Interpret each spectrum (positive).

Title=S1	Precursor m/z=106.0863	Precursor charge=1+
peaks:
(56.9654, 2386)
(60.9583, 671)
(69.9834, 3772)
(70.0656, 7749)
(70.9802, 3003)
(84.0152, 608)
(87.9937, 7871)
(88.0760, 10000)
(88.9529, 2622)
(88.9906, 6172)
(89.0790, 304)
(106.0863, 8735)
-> Ion C4H12NO2+, likely [M+H]+ of C4H11NO2; structure open. Retention time: 1.2 min.

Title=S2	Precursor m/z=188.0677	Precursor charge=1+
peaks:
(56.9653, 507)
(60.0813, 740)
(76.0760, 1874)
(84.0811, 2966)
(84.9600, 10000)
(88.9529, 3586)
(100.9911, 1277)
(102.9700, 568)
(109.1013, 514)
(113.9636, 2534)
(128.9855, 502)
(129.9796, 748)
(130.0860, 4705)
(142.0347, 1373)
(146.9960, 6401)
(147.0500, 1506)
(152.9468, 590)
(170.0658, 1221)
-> Tentative composition C9H11NNaO2+. Another ion of the same compound would help confirm this. Some main peaks are unassigned, so the spectrum may be mixed. Retention time: 1.3 min.

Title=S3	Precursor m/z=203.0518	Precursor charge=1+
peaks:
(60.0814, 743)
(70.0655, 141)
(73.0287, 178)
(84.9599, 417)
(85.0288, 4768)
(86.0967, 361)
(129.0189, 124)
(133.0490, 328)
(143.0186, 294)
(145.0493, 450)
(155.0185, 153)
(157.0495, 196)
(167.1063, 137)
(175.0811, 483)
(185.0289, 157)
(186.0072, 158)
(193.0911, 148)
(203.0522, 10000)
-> Tentative composition C6H12NaO6+. (p = 0.57). Retention time: 1.4 min.
Peak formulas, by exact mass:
203.0522 = precursor
145.0493 = C6H9O4+ loss of H3NaO2
133.0490 = C5H9O4+ loss of CH3NaO2
85.0288 = C4H5O2+

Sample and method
The study covers: Bacteria, Fungi
MS platform: Q Exactive Plus
Study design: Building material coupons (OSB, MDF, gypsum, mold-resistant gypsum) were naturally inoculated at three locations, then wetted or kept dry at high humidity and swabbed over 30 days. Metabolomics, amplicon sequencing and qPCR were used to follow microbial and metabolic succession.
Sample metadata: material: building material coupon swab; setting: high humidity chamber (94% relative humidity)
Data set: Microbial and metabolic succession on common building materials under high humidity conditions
Keywords: metabolomics, built environment
